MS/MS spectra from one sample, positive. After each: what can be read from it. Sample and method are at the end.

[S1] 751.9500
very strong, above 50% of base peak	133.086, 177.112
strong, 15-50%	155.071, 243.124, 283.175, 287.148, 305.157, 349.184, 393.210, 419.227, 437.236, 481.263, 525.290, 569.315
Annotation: Low-mass fragments fit 155.071 C8H11O3+, 133.086 C6H13O3+. Elutes at 5.1 min.

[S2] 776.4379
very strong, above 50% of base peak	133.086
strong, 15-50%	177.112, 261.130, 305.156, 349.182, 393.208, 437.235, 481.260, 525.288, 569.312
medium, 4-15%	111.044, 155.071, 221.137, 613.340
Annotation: Low-mass fragments fit 155.071 C8H11O3+. Elutes at 5.2 min.

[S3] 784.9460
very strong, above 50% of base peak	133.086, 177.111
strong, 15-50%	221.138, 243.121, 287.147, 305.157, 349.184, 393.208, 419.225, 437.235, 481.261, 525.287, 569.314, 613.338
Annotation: Unknown. Elutes at 5.2 min.

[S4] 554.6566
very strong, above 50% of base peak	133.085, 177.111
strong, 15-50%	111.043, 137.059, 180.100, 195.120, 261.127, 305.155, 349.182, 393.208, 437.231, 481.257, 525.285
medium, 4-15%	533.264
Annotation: Not annotated. Elutes at 5.2 min.

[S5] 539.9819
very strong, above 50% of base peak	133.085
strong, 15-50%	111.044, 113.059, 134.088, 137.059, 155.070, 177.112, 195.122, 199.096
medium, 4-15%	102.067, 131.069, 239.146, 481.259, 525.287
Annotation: Unassigned. Elutes at 5.3 min.

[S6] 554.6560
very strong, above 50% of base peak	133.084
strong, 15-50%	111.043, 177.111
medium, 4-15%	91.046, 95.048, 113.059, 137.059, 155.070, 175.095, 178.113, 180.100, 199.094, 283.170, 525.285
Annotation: Unassigned. Elutes at 5.3 min.

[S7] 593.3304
very strong, above 50% of base peak	343.164 [C19H23N2O4+], 344.172 [C19H24N2O4+•]
strong, 15-50%	345.175, 468.246 [C26H34N3O5+], 469.253, 593.331 [C33H45N4O6+ precursor]
medium, 4-15%	470.257
weak, below 4%	346.177, 591.314
Annotation: Ion C33H45N4O6+, likely [M+H]+ of C33H44N4O6; structure open. Class: Tetrapyrroles and derivatives. Elutes at 5.3 min.
Possible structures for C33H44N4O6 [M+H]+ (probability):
  CCC1=C(C)C(Cc2[nH]c(C=C3N=C(CC4NC(=O)C(C)C4CC)C(C)=C3CCC(=O)O)c(CCC(=O)O)c2C)NC1=O (in silico) (0.16)
  other (0.84)

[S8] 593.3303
very strong, above 50% of base peak	343.164 [C19H23N2O4+], 344.171 [C19H24N2O4+•]
strong, 15-50%	345.174, 468.246 [C26H34N3O5+], 593.330 [C33H45N4O6+ precursor]
medium, 4-15%	469.252
weak, below 4%	271.141, 285.158, 346.175, 470.257, 591.314
Annotation: Ion C33H45N4O6+, likely [M+H]+ of C33H44N4O6; structure open. Elutes at 5.4 min.
Possible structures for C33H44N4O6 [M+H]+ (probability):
  CCC1=C(C)C(Cc2[nH]c(C=C3N=C(CC4NC(=O)C(C)C4CC)C(C)=C3CCC(=O)O)c(CCC(=O)O)c2C)NC1=O (in silico) (0.16)
  other (0.84)

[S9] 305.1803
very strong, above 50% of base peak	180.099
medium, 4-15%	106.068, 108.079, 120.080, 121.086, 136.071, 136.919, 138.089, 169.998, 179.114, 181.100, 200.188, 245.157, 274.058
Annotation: Low-mass fragments fit 121.086 C5H13O3+, 120.080 C8H10N+. Elutes at 5.5 min.

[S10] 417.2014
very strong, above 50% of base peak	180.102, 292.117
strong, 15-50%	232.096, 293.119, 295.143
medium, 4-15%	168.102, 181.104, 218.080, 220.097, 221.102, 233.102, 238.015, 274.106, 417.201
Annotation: Unassigned. Elutes at 5.6 min.

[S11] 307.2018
very strong, above 50% of base peak	122.097 [C8H12N+], 182.118 [C10H16NO2+]
strong, 15-50%	247.180 [C15H23N2O+]
medium, 4-15%	108.081 [C7H10N+], 123.100, 126.092 [C7H12NO+], 136.111 [C9H14N+], 164.106 [C10H14NO+], 180.103 [C10H14NO2+], 183.120
weak, below 4%	105.070, 109.090, 119.086, 165.091
Annotation: Ion formula probably C17H27N2O3+. Elutes at 5.7 min.

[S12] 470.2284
very strong, above 50% of base peak	345.143 [C18H21N2O5+]
strong, 15-50%	180.101 [C10H14NO2+], 287.137 [C16H19N2O3+], 346.148, 347.159 [C18H23N2O5+]
medium, 4-15%	150.092 [C9H12NO+], 166.047, 166.086 [C9H12NO2+], 168.101 [C9H14NO2+], 195.091 [C13H11N2+], 223.086 [C14H11N2O+], 302.142, 307.138, 412.220 [C23H30N3O4+]
Annotation: Ion formula probably C25H32N3O6+. Elutes at 5.7 min.

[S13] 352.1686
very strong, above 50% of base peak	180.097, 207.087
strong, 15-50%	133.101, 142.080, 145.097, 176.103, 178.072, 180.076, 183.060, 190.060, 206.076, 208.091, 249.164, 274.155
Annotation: Low-mass fragments fit 133.101 C10H13+. Elutes at 5.8 min.

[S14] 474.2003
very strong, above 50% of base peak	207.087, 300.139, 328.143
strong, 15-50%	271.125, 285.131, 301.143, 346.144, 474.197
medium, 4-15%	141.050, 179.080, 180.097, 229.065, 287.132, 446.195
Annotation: Precursor loses C6H10O4 to 328.143. Ranked ion formulas (unconfirmed): C25H27F3N3O3+ (89% of fragment height); C25H29N3NaO5+ (86% of fragment height). Elutes at 5.8 min.

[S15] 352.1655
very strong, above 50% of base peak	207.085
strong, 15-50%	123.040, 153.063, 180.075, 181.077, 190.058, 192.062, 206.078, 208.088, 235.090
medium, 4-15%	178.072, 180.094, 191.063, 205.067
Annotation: Unknown. Elutes at 5.8 min.

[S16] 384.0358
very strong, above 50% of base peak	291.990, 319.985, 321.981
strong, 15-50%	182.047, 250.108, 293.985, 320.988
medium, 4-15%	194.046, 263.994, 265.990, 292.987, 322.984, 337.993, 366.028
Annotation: Reads as inorganic or metal-containing ion. Elutes at 5.9 min.

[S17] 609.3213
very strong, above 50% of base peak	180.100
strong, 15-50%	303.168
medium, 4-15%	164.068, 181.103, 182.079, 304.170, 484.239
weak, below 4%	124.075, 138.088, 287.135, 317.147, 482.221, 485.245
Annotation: Ion formula probably C33H43N4O7+. What was isolated is the M+2 isotope of that ion. Elutes at 6.0 min.

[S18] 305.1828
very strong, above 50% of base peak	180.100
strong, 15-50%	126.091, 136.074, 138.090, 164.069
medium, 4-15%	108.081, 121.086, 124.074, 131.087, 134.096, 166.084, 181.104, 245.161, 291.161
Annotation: Low-mass fragments fit 134.096 C9H12N+, 121.086 C5H13O3+, 108.081 C7H10N+. Ranked ion formulas (unconfirmed): C12H25N4O5+ (77% of fragment height). Elutes at 6.1 min.

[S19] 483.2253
very strong, above 50% of base peak	250.100 [C14H15FO3+•], 292.147, 440.219
strong, 15-50%	276.115, 362.152, 380.162, 422.210 [C26H29FNO3+], 441.221, 466.198
medium, 4-15%	238.102 [C16H13FN+], 251.105, 293.150, 306.126, 467.201
Annotation: Composition C27H32FN2O5+; not identified further. Class: Pyrroles. Elutes at 6.1 min.

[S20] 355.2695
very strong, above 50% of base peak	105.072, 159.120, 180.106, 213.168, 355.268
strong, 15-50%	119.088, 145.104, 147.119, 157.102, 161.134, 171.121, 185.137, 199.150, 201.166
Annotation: Unknown. Elutes at 6.2 min.

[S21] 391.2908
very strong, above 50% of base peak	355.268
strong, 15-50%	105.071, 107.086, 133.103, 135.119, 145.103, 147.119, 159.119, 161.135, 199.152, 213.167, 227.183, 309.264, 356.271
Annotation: Precursor loses 2 H2O to 355.268. Low-mass fragments fit 107.086 C8H11+. Elutes at 6.2 min.

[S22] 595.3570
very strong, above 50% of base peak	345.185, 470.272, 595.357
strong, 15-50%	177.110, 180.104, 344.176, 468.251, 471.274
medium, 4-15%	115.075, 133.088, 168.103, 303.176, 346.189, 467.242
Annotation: Low-mass fragments fit 168.103 C9H14NO2+. Elutes at 6.2 min.

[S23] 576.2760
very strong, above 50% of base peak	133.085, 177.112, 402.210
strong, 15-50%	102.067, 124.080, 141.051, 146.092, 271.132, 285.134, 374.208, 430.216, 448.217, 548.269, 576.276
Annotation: Precursor loses C6H10O4 to 430.216. Low-mass fragments fit 146.092 C5H12N3O2+. Elutes at 6.3 min.

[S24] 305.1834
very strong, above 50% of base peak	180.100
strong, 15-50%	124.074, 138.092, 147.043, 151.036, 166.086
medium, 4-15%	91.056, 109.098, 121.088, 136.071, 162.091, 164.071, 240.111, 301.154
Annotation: No confident match or formula. Elutes at 6.3 min.

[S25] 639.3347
very strong, above 50% of base peak	180.101 [C10H14NO2+]
strong, 15-50%	347.157, 500.216
medium, 4-15%	133.087, 168.062 [C3H10N3O5+], 181.101 [C14H13+], 262.120, 273.158 [C16H21N2O2+], 275.173 [C16H23N2O2+], 335.139 [C20H19N2O3+], 348.164 [C15H26NO8+], 374.126, 375.132, 470.261
Annotation: Ion formula probably C34H47N4O8+. A better scan would help confirm this. Elutes at 6.4 min.

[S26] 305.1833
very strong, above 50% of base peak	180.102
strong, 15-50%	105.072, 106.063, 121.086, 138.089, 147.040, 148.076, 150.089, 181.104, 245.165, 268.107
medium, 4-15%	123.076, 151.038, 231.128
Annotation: Low-mass fragments fit 121.086 C5H13O3+. Elutes at 6.4 min.

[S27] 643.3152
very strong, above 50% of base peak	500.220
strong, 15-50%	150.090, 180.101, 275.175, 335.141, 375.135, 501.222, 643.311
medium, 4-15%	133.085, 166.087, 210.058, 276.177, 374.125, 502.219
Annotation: Ranked ion formulas (unconfirmed): C33H47N4O7S+ (100% of fragment height). Elutes at 6.4 min.

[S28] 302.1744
very strong, above 50% of base peak	112.075 [C6H10NO+], 123.044 [C7H7O2+], 302.174 [C18H24NO3+ precursor]
strong, 15-50%	138.091 [C8H12NO+], 141.069 [C11H9+], 164.106, 169.063 [C12H9O+], 179.130 [C11H17NO+•], 180.137 [C11H18NO+], 243.148
medium, 4-15%	131.047, 149.059 [C9H9O2+], 197.058, 215.069 [C13H11O3+]
Annotation: Ion C18H24NO3+, likely [M+H]+ of C18H23NO3; structure open. Elutes at 6.4 min.
Possible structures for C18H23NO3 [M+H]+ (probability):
  O=C(C=CC=CCCc1ccc(O)c(O)c1)N1CCCCC1 (in silico) (0.17)
  other (0.83)

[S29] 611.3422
very strong, above 50% of base peak	168.101 [C9H14NO2+], 275.174 [C16H23N2O2+], 293.185 [C16H25N2O3+]
strong, 15-50%	150.091 [C9H12NO+], 180.101 [C10H14NO2+]
medium, 4-15%	108.080 [C7H10N+], 126.091 [C7H12NO+], 148.075 [C9H10NO+], 151.094, 166.085 [C9H12NO2+], 169.104, 233.163 [C14H21N2O+], 276.178, 294.188
Annotation: Ion formula probably C33H47N4O7+. Class: Tetrapyrroles and derivatives. Elutes at 6.4 min.

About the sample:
Listed for the study as a whole: Homo sapiens, Rattus norvegicus
Mass spectrometer: maXis
Preparation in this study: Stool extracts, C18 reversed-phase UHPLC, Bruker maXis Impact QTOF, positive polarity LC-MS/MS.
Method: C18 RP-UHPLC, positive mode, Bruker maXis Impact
Material: stool
Title: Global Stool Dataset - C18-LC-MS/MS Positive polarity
